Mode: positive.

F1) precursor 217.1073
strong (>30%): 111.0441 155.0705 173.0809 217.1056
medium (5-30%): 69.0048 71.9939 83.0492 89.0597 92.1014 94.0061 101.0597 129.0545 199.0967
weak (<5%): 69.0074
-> Candidate ion formulas, none certain: C10H17O5+ 0.90. If right, neutral C10H16O5, [M+H]+. Under C10H17O5+: assigned ions: 199.0967 C10H15O4+, 173.0809 C8H13O4+, 155.0705 C8H11O3+, 129.0545 C6H9O3+, 111.0441 C6H7O2+, 101.0597 C5H9O2+, 89.0597 C4H9O2+, 83.0492 C5H7O+. Precursor loses H2O to 199.0967. Observed at 5.5 min.

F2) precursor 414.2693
strong (>30%): 176.1282 [C8H18NO3+] 308.2067 [C14H30NO6+] 414.2694 [C18H40NO9+ precursor]
medium (5-30%): 70.0653 [C4H8N+] 89.0597 [C4H9O2+] 114.0915 [C6H12NO+] 132.1019 [C6H14NO2+] 213.0659 220.1544 [C10H22NO4+] 303.2250
weak (<5%): 103.9037 188.9841 224.8639 329.6829
-> Ion C18H40NO9+, likely [M+H]+ of C18H39NO9; structure open. Observed at 5.6 min.
Candidates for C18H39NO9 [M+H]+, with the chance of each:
OCCOCCOCCNCCOCCOCCOCCOCCOCCO, p=0.34
OCCOCCOCCOCCNCCOCCOCCOCCOCCO, p=0.21
OCCOCCNCCOCCOCCOCCOCCOCCOCCO, p=0.05
not listed, p=0.40

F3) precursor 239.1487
strong (>30%): 89.0597 [C4H9O2+]
medium (5-30%): 133.0856 [C6H13O3+] 196.0962 222.0756
weak (<5%): 63.8895 75.0757 130.9931 139.9787 157.1812 204.1849
-> [M+H]+ of C10H22O6, probably pentaethylene glycol, OCCOCCOCCOCCOCCO. Observed at 5.6 min.
Candidates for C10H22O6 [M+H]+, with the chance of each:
pentaethylene glycol, OCCOCCOCCOCCOCCO, p=0.73
not listed, p=0.27

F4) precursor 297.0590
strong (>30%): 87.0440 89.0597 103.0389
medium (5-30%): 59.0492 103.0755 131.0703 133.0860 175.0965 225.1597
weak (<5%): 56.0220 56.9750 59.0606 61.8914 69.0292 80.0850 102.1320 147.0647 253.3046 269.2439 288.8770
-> Small ions: 131.0703 C6H11O3+, 103.0755 C5H11O2+, 103.0389 C4H7O3+, 89.0597 C4H9O2+, 87.0440 C4H7O2+, 59.0492 C3H7O+. Observed at 5.6 min.

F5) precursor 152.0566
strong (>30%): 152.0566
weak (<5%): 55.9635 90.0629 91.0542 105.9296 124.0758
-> Tentative composition C5H6N5O+. Observed at 5.6 min.

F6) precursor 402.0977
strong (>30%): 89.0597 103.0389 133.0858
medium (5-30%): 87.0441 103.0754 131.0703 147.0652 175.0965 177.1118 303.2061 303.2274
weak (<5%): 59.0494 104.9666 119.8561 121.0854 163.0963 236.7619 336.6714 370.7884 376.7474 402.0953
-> Candidate ion formulas, none certain: C23H16NO6+ 0.52. If right, neutral C23H15NO6, [M+H]+. Small ions: 147.0652 C6H11O4+, 133.0858 C6H13O3+, 131.0703 C6H11O3+, 103.0754 C5H11O2+, 103.0389 C4H7O3+, 89.0597 C4H9O2+, 87.0441 C4H7O2+. Observed at 5.6 min.

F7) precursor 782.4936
strong (>30%): 120.9660 184.0733 207.9981 [C3H8NNaO6P+]
medium (5-30%): 67.0543 [C5H7+] 69.0700 [C5H9+] 79.0543 [C6H7+] 81.0698 [C6H9+] 83.0854 [C6H11+] 89.0597 93.0698 [C7H9+] 95.0854 [C7H11+] 107.0854 [C8H11+] 109.1011 [C8H13+] 110.0212 [C3H5NNaO2+] 121.1011 [C9H13+] 123.1166 [C9H15+] 133.1010 [C10H13+] 135.1167 [C10H15+] 575.5036 [C37H67O4+] 597.4869
weak (<5%): 57.0699 71.0855 [C5H11+] 73.0283 87.0438 91.0542 97.1011 [C7H13+] 105.0698 119.0854 133.0859 137.1324 [C10H17+] 147.1168 149.1324 [C11H17+] 161.1321 175.1479 263.2363 350.2680
-> Ion C40H74NNaO10P+, likely [M+Na]+ of C40H74NO10P; structure open. Class: Glycerophospholipids. Observed at 5.6 min.

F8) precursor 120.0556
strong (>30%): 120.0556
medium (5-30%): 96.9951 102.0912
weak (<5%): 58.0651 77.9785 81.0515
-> Tentative composition C6H6N3+. Observed at 5.6 min.

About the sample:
Source: Komagataella phaffii
Mass spectrometer: Q Exactive HF
Method: HILIC BEH Amide, positive mode, Q Exactive HF, ddMS2
Title: Komagataella phaffii metabolites BEH Amide 10mM HCOONH4 17min
Tags: yeast, HILIC, metabolites
